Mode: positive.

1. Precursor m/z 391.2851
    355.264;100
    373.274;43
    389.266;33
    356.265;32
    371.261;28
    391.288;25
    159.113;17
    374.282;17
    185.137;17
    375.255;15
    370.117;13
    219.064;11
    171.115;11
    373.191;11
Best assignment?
Mass differences fit H2O to 373.274, 2 H2O to 355.264. Composition C24H39O4+; not identified further. tR 5.8 min.

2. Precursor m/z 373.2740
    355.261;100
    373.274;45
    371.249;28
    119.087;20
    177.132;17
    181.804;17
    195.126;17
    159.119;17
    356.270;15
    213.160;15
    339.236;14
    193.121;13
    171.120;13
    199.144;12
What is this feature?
Ion formula probably C24H37O3+. Some main peaks are unassigned, so the spectrum may be mixed. tR 5.8 min.

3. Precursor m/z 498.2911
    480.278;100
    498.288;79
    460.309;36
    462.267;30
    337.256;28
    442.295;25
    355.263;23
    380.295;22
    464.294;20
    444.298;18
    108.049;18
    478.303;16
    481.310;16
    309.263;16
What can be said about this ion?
Ion formula probably C26H44NO6S+. Likely class: Steroids and steroid derivatives. Estimated probability 0.87. tR 5.9 min.

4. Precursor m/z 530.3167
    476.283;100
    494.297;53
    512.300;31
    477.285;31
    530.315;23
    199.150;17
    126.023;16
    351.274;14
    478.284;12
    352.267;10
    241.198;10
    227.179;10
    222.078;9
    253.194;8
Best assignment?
Mass differences fit 2 H2O to 494.297, 3 H2O to 476.283. C27H48NO7S+; most likely C27H47NO7S as [M+H]+. No structure assigned. Likely class: Steroids and steroid derivatives. Estimated probability 0.76. tR 5.9 min.
Structure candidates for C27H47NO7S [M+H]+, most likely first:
  CC(CCC(=O)N(C)CCS(=O)(=O)O)C1CCC2C3C(O)CC4CC(O)CCC4(C)C3CC(O)C12C, p=0.14
  CC(CS(=O)(=O)O)NC(=O)CCC(C)C1CCC2C3C(O)CC4CC(O)CCC4(C)C3CC(O)C12C, p=0.10
  CCC12C(O)CC3C(C(O)CC4CC(O)CCC43C)C1CCC2C(C)CCC(=O)NCCS(=O)(=O)O, p=0.06
  CC(CCC(=O)NCC(C)S(=O)(=O)O)C1CCC2C3C(O)CC4CC(O)CCC4(C)C3CC(O)C12C, p=0.06
  other, p=0.64

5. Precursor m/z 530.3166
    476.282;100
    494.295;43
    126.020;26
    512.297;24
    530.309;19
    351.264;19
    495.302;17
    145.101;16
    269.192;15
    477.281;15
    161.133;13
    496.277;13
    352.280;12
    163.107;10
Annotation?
Mass differences fit 2 H2O to 494.295. Ion formula probably C27H48NO7S+. Likely class: Steroids and steroid derivatives. Estimated probability 0.80. tR 5.9 min.
Structure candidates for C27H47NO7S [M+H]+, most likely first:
  CC(CCC(=O)N(C)CCS(=O)(=O)O)C1CCC2C3C(O)CC4CC(O)CCC4(C)C3CC(O)C12C, p=0.08
  CC(CCC(=O)NCC(C)S(=O)(=O)O)C1CCC2C3C(O)CC4CC(O)CCC4(C)C3CC(O)C12C, p=0.05
  CC(CS(=O)(=O)O)NC(=O)CCC(C)C1CCC2C3C(O)CC4CC(O)CCC4(C)C3CC(O)C12C, p=0.04
  other, p=0.83

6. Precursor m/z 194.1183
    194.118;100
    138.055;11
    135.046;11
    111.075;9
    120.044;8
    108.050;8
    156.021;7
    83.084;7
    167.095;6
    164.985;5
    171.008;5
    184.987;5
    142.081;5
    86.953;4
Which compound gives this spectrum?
Mass differences fit C4H8 to 138.055, C3H9N to 135.046. C11H16NO2+; most likely C11H15NO2 as [M+H]+. No structure assigned. tR 5.9 min.

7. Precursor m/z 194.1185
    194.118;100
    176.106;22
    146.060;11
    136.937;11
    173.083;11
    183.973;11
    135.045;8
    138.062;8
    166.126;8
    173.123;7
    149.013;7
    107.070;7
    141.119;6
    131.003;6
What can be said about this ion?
Mass differences fit C3H9N to 135.045. Ion formula probably C11H16NO2+. tR 6.0 min.

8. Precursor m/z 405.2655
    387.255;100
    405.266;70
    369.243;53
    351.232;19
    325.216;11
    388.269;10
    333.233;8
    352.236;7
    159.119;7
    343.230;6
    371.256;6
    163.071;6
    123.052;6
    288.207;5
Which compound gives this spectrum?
Mass differences fit H2O to 387.255, 2 H2O to 369.243. C24H37O5+; most likely C24H36O5 as [M+H]+. No structure assigned. Likely class: Steroids and steroid derivatives. Estimated probability 0.87. tR 6.0 min.
Structure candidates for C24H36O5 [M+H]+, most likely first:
  6,7-diketolithocholic acid, CC(CCC(=O)O)C1CCC2C3C(=O)C(=O)C4CC(O)CCC4(C)C3CCC12C, p=0.14
  2beta,3beta-Dihydroxy-6-oxo-5alpha-chol-7-en-24-oic acid, CC(CCC(=O)O)C1CCC2C3=CC(=O)C4CC(O)C(O)CC4(C)C3CCC21C, p=0.10
  other, p=0.76

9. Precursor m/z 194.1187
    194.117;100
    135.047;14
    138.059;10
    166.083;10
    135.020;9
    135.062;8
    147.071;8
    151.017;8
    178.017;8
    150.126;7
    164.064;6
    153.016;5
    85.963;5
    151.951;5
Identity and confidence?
Composition C11H16NO2+; not identified further. This scan alone may not settle the call. tR 6.0 min.

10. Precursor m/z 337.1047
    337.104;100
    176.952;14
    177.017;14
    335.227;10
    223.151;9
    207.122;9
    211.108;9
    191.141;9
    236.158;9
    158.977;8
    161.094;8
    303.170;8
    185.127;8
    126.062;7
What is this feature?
Unassigned. tR 6.0 min.

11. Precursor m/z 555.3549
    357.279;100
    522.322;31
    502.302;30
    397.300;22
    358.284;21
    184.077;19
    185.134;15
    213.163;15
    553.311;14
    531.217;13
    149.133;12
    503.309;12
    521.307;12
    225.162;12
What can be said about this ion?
Low-mass fragments fit 149.133 C11H17+. tR 6.0 min.

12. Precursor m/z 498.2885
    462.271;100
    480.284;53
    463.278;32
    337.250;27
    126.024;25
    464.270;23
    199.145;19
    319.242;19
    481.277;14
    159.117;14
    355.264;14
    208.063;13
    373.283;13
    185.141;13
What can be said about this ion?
Composition C26H44NO6S+; not identified further. tR 6.0 min.

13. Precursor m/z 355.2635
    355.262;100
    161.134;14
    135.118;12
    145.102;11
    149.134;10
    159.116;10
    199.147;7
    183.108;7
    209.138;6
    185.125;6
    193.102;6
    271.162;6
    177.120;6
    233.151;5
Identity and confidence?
Ion formula probably C24H35O2+. May be an in-source fragment. tR 6.1 min.

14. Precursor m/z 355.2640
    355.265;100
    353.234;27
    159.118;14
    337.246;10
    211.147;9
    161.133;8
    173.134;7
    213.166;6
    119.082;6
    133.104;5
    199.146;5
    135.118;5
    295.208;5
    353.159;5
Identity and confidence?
Ion formula probably C24H35O2+. May be an in-source fragment. tR 6.3 min.

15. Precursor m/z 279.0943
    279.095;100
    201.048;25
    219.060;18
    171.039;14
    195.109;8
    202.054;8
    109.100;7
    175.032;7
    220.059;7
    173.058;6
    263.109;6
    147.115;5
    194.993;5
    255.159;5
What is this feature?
Mass differences fit C6H6 to 201.048. Ion formula probably C18H16OP+. tR 6.3 min.

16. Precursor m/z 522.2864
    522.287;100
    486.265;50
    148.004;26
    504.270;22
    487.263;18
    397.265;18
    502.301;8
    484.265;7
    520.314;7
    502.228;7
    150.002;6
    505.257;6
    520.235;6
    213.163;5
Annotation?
Mass differences fit 2 H2O to 486.265. C26H45NNaO6S+; most likely C26H45NO6S as [M+Na]+. No structure assigned. Likely class: Steroids and steroid derivatives. Estimated probability 0.82. tR 6.3 min.
Structure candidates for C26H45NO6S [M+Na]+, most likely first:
  Taurodeoxycholic acid, CC(CCC(=O)NCCS(=O)(=O)O)C1CCC2C3CCC4CC(O)CCC4(C)C3CC(O)C12C, p=0.26
  other, p=0.74

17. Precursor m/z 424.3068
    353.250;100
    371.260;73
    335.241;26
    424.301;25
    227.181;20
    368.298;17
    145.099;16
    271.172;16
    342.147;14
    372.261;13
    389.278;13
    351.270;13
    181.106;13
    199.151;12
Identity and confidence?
Composition C24H42NO5+; not identified further. tR 6.4 min.

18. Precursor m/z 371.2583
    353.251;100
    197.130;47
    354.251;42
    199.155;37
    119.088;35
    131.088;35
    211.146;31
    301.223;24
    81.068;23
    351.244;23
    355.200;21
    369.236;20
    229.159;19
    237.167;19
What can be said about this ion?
Ion formula probably C24H35O3+. Some main peaks are unassigned, so the spectrum may be mixed. tR 6.4 min.

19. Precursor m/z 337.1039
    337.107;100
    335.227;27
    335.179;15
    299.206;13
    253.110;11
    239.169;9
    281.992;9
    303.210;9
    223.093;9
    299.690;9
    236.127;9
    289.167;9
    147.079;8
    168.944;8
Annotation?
Unassigned. tR 6.5 min.

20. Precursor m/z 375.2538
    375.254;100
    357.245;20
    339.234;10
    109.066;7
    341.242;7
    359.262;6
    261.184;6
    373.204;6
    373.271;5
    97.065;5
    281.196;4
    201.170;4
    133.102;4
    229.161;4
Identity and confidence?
Composition C23H35O4+; not identified further. tR 6.5 min.

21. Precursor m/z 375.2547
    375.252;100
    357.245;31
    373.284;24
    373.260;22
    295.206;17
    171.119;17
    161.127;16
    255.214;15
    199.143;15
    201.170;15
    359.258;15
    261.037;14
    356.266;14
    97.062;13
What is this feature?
Mass differences fit H2O to 357.245. Ion formula probably C23H35O4+. Some main peaks are unassigned, so the spectrum may be mixed. tR 6.5 min.

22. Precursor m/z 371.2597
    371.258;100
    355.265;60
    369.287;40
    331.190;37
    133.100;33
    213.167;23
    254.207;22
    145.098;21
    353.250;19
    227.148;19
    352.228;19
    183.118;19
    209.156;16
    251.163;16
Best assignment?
Mass differences fit H2O to 353.250. Ion formula probably C24H35O3+. Some main peaks are unassigned, so the spectrum may be mixed. tR 6.5 min.

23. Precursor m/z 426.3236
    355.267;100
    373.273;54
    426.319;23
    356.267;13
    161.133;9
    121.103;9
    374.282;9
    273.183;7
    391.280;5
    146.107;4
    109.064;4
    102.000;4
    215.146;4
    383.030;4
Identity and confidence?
Composition C24H44NO5+; not identified further. Some main peaks are unassigned, so the spectrum may be mixed. tR 6.6 min.

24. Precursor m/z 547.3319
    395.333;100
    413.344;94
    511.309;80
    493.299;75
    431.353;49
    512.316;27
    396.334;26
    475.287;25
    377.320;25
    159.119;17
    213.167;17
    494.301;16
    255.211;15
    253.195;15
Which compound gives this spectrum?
Mass differences fit 2 H2O to 511.309, 3 H2O to 493.299. C28H51O8S+; most likely C28H50O8S as [M+H]+. No structure assigned. Likely class: Steroids and steroid derivatives. Estimated probability 0.96. tR 6.6 min.

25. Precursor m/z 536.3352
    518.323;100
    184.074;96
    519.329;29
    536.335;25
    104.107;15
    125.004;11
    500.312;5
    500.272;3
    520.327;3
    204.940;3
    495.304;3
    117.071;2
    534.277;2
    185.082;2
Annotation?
Mass differences fit H2O to 518.323. C26H51NO8P+; most likely C26H50NO8P as [M+H]+. No structure assigned. Likely class: Glycerophospholipids. Estimated probability 0.79. tR 6.7 min.

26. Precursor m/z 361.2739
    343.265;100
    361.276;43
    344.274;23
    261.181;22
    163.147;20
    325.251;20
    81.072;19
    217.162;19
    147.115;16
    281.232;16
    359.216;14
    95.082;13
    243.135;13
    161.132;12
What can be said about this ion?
Mass differences fit H2O to 343.265. Composition C23H37O3+; not identified further. tR 6.7 min.

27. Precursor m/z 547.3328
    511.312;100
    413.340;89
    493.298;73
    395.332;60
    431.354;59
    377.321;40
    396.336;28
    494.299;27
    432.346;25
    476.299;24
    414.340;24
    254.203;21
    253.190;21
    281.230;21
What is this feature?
Mass differences fit 2 H2O to 511.312. C28H51O8S+; most likely C28H50O8S as [M+H]+. No structure assigned. tR 6.7 min.

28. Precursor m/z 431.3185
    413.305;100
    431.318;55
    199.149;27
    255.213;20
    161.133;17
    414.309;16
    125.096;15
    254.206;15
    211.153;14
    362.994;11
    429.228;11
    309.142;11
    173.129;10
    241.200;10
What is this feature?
Composition C27H43O4+; not identified further. This scan alone may not settle the call. Estimated probability 0.97. tR 6.7 min.

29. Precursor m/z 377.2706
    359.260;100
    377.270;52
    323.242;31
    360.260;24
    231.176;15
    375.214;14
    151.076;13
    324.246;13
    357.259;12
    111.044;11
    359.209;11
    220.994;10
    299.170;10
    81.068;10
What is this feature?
Mass differences fit H2O to 359.260. Ion formula probably C23H37O4+. Estimated probability 0.72. tR 6.7 min.

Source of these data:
Sample origin: Mus musculus
Acquired on: maXis
Treatment: saline, Streptococcus
Material: liver
Data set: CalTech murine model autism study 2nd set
